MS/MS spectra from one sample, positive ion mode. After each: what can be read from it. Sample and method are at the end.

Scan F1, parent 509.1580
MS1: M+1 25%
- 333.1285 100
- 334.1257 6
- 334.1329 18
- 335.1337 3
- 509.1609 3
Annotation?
Tentative composition C22H30NaO12+. Estimated probability 0.85. Elutes at 249 s. CE 15.
Assigned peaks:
509.1609 C22H30NaO12+ (precursor)
333.1285 C16H22NaO6+

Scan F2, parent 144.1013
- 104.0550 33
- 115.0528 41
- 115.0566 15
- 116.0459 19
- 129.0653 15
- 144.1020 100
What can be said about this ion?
Tentative composition C7H14NO2+. The spectrum may be mixed. Elutes at 214 s. CE 15.

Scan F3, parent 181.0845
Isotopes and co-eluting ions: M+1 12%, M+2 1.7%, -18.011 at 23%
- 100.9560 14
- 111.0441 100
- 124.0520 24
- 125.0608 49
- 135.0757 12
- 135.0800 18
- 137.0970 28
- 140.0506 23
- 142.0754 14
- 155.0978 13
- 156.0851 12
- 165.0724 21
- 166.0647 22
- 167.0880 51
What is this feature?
The ion is C10H13O3+. A better scan would help confirm this. Estimated probability 0.95. Elutes at 210 s. CE 15.
Assigned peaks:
137.0970 C9H13O+
135.0800 C9H11O+
125.0608 C7H9O2+
111.0441 C6H7O2+

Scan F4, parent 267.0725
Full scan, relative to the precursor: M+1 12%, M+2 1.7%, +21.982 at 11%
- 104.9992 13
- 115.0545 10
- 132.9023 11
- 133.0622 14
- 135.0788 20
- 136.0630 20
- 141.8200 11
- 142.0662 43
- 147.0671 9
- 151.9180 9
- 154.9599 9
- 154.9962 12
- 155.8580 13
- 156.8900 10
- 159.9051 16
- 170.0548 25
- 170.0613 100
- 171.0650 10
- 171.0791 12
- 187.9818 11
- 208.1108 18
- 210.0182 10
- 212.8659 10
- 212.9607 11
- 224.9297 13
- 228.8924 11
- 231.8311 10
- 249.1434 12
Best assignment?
Tentative composition C13H12N2NaO3+. A better scan would help confirm this. Elutes at 217 s. CE 15.

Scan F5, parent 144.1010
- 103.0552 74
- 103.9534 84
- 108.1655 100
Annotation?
Tentative composition C7H14NO2+. A better scan would help confirm this. Much of the strong signal is not assigned to this ion. The spectrum may be mixed. Elutes at 254 s. CE 15.

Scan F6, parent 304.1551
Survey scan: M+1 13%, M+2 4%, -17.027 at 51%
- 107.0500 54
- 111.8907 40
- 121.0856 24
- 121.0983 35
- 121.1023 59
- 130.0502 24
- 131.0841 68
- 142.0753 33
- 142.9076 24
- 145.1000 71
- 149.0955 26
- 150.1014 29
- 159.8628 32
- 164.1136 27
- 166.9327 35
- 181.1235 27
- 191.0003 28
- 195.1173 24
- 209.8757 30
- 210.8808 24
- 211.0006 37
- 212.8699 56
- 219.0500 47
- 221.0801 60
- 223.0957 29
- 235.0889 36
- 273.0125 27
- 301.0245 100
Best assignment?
Fragments with one fitting formula: 130.0502 C5H8NO3+, 121.1023 C9H13+, 121.0856 C5H13O3+. Elutes at 223 s. CE 15.

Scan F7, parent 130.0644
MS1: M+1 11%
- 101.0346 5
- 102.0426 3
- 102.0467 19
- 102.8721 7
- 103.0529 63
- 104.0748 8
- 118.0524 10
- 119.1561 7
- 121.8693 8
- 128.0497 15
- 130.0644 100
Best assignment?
The ion is C9H8N+. Elutes at 257 s. CE 15.

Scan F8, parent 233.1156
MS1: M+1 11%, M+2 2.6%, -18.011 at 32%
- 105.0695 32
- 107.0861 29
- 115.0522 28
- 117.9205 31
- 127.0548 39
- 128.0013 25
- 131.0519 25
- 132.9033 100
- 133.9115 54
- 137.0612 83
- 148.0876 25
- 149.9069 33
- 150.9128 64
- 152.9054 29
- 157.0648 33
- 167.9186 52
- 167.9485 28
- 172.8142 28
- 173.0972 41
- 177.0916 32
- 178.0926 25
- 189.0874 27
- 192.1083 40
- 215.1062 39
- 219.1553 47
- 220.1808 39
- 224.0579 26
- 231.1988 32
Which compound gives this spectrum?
The ion is C14H17O3+. A better scan would help confirm this. Much of the strong signal is not assigned to this ion. Elutes at 232 s. CE 15.

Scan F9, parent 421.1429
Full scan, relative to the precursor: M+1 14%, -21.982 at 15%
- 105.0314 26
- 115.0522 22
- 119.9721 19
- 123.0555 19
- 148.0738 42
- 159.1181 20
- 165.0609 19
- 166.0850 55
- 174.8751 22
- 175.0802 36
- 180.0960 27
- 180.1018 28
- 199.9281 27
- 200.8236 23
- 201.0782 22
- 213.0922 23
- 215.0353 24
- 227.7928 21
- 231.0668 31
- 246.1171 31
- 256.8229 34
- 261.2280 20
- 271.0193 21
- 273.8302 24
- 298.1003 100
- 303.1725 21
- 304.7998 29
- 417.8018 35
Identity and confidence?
Tentative composition C19H26NaO9+. A better scan would help confirm this. Much of the strong signal is not assigned to this ion. Elutes at 242 s. CE 15.

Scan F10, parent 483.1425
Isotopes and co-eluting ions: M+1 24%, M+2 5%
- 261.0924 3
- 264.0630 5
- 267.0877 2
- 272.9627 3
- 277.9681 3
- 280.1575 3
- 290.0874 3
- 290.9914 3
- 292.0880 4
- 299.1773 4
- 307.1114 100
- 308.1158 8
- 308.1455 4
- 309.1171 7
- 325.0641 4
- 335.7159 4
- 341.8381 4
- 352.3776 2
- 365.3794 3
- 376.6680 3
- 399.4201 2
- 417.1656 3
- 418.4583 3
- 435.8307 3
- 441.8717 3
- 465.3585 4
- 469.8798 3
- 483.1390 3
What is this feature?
Tentative composition C20H28NaO12+. A better scan would help confirm this. Much of the strong signal is not assigned to this ion. Elutes at 225 s. CE 15.

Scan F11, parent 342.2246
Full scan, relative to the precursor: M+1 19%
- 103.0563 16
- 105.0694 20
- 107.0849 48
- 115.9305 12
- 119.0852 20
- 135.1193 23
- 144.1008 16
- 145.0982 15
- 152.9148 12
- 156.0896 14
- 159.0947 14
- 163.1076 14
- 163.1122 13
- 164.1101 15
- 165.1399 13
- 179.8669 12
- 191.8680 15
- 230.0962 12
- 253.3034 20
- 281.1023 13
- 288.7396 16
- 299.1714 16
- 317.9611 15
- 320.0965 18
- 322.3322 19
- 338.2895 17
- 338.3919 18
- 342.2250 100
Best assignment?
The ion is C18H32NO5+. A better scan would help confirm this. Much of the strong signal is not assigned to this ion. Elutes at 221 s. CE 15.

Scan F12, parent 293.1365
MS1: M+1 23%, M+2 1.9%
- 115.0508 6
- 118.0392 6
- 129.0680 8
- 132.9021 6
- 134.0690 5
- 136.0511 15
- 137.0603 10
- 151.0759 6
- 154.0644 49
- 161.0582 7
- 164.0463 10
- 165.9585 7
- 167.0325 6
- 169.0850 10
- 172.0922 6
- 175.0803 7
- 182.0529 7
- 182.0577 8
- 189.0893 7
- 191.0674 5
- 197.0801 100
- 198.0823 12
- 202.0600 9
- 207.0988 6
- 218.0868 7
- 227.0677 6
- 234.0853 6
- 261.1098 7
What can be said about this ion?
Tentative composition C16H21O5+. A better scan would help confirm this. Estimated probability 0.79. Elutes at 250 s. CE 15.
Assigned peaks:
197.0801 C10H13O4+
169.0850 C9H13O3+
151.0759 C9H11O2+
137.0603 C8H9O2+

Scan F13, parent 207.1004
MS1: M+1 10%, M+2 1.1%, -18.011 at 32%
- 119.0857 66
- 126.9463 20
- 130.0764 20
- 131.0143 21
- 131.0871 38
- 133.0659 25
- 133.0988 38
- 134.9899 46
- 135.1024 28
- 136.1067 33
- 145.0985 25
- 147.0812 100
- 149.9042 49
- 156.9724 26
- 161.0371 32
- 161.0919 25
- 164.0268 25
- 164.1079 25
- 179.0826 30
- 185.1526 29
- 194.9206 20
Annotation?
Tentative composition C12H15O3+. This spectrum alone may not be enough to confirm it. Much of the strong signal is not assigned to this ion. Elutes at 226 s. CE 15.

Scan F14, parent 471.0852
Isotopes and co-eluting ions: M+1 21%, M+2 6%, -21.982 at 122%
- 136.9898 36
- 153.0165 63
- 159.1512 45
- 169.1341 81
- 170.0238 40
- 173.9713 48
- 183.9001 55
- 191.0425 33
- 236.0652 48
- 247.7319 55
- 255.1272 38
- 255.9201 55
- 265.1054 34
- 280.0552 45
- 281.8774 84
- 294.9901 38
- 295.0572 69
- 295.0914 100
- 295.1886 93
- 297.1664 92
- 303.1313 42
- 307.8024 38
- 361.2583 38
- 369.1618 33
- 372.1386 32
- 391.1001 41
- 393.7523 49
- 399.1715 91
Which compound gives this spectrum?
Tentative composition C21H20NaO11+. A better scan would help confirm this. Much of the strong signal is not assigned to this ion. Elutes at 231 s. CE 15.

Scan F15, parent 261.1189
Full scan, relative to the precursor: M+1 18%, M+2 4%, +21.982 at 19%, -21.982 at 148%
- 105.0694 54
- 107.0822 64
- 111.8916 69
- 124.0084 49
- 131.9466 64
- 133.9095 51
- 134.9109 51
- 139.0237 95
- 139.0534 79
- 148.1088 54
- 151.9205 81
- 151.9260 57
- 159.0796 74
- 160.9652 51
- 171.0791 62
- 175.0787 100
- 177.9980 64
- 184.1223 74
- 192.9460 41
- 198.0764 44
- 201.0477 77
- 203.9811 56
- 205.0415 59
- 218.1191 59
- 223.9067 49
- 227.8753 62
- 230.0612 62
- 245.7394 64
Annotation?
Tentative composition C12H18N2NaO3+. Another ion of the same compound would help confirm this. Much of the strong signal is not assigned to this ion. Elutes at 253 s. CE 15.

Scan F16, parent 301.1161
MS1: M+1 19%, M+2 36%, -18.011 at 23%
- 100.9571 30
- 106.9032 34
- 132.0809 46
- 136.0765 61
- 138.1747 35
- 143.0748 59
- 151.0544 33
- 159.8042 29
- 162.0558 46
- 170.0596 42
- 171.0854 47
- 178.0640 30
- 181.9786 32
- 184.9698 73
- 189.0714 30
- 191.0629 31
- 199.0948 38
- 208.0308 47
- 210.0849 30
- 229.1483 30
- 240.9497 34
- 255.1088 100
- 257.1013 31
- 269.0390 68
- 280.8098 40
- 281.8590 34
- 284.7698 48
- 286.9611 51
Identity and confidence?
Tentative composition C16H17N2O4+. A better scan would help confirm this. Much of the strong signal is not assigned to this ion. Elutes at 244 s. CE 15.

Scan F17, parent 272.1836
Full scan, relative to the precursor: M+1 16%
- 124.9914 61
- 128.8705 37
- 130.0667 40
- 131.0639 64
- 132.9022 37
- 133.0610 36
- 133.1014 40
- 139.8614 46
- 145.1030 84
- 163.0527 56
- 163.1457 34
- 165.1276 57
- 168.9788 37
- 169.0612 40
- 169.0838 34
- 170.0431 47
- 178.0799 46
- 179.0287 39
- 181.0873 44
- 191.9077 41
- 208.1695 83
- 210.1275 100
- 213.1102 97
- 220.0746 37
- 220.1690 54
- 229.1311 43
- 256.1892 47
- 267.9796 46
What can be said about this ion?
Losses from the precursor: C3H9N to 213.1102, CH2O2 + H2O to 208.1695. Elutes at 221 s. CE 15.

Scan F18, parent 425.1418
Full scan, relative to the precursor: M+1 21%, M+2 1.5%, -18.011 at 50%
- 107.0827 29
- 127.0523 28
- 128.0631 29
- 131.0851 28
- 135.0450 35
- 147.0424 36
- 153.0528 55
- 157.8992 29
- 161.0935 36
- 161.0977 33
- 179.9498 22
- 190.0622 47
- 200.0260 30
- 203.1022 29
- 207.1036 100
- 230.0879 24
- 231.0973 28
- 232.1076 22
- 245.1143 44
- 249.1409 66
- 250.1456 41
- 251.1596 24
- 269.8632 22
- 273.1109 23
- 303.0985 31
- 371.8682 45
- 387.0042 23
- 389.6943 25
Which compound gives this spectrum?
Tentative composition C20H25O10+. A better scan would help confirm this. Much of the strong signal is not assigned to this ion. Elutes at 235 s. CE 15.

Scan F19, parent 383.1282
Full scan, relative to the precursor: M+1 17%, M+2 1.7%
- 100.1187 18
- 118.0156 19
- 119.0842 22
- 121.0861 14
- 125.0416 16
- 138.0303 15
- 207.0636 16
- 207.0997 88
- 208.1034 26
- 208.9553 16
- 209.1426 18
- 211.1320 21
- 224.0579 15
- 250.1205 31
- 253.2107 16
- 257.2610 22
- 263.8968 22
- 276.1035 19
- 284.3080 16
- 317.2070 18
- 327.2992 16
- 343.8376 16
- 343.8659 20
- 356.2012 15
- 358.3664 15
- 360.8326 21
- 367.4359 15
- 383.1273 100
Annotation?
Tentative composition C16H24NaO9+. A better scan would help confirm this. Much of the strong signal is not assigned to this ion. Elutes at 229 s. CE 15.

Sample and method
Acquired on: Waters SYNAPT G2-S
